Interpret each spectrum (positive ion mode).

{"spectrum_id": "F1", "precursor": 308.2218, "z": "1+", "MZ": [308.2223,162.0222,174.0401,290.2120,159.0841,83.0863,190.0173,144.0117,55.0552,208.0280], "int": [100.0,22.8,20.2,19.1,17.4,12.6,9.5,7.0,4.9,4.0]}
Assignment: Tentative composition C18H30NO3+. A better scan would help confirm this. Retention time: 10.6 min.

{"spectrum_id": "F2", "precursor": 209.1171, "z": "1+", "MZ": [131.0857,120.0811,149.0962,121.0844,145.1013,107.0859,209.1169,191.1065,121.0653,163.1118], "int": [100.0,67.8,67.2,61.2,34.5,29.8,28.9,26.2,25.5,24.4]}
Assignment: Mass differences fit H2O to 191.1065, CH2O2 to 163.1118, C2H4O2 to 149.0962, CH2O2 + H2O to 145.1013. By mass alone: 145.1013 C11H13+, 131.0857 C10H11+, 107.0859 C8H11+. Retention time: 10.6 min.

{"spectrum_id": "F3", "precursor": 177.0909, "MZ": [133.0651,117.0703,177.0914,145.0287,121.0652,131.0860,91.0549,159.0809,149.0237,59.0501], "int": [100.0,55.4,52.8,37.7,17.0,16.9,15.1,11.2,10.1,10.0], "assignment": ["C9H9O+ (loss of C2H4O)","C9H9+ (loss of C2H4O2)","C11H13O2+ (precursor)","","C8H9O+ (loss of C3H4O)","C10H11+ (loss of CH2O2)","C7H7+ (loss of C4H6O2)","C11H11O+ (loss of H2O)","","C3H7O+ (loss of C8H6O)"]}
Assignment: C11H13O2+; most likely C11H12O2 as [M+H]+. No structure assigned. (p = 0.73). Retention time: 10.6 min.
Ranked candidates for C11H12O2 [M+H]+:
  Cinnamyl acetate, CC(=O)OCC=Cc1ccccc1 (0.15)
  something else (0.85)

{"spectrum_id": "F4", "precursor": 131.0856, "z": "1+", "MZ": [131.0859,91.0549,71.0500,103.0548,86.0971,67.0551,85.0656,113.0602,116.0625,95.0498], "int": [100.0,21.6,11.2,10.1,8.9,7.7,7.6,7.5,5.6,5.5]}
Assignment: Mass differences fit C2H4 to 103.0548. By mass alone: 103.0548 C8H7+, 91.0549 C7H7+, 67.0551 C5H7+. Retention time: 10.6 min.

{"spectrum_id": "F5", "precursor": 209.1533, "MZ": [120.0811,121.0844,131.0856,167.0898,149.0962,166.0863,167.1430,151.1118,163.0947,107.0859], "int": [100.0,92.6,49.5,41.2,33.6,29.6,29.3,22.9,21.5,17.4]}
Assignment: Mass differences fit C2H2O to 167.1430. By mass alone: 107.0859 C8H11+. Retention time: 10.6 min.

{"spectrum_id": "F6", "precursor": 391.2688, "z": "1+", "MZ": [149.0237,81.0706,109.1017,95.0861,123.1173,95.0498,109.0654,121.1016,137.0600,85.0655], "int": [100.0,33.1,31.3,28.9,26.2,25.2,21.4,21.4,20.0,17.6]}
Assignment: By mass alone: 123.1173 C9H15+, 121.1016 C9H13+, 109.1017 C8H13+, 95.0861 C7H11+, 85.0655 C5H9O+, 81.0706 C6H9+. Retention time: 10.6 min.

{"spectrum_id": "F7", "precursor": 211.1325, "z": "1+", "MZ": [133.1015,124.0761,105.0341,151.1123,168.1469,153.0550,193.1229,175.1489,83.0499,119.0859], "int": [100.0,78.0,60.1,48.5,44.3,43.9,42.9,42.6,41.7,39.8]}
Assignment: Mass differences fit H2O to 193.1229, C2H4O2 to 151.1123. By mass alone: 133.1015 C10H13+, 119.0859 C9H11+, 83.0499 C5H7O+. Retention time: 10.6 min.

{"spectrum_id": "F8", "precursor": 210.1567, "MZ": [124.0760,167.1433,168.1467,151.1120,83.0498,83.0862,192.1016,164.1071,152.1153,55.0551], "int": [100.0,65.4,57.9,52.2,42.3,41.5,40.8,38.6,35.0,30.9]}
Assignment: Mass differences fit C2H2O to 168.1467. By mass alone: 83.0862 C6H11+, 55.0551 C4H7+. Retention time: 10.6 min.

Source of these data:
Sample origin: Mus musculus
Instrument: Q-Exactive
Study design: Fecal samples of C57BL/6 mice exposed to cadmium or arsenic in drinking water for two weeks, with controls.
Medium: drinking water
Material: feces
Strain: C57BL/6
Method: nanoLC Q-Exactive positive DDA
Time: 2 weeks exposure
Project: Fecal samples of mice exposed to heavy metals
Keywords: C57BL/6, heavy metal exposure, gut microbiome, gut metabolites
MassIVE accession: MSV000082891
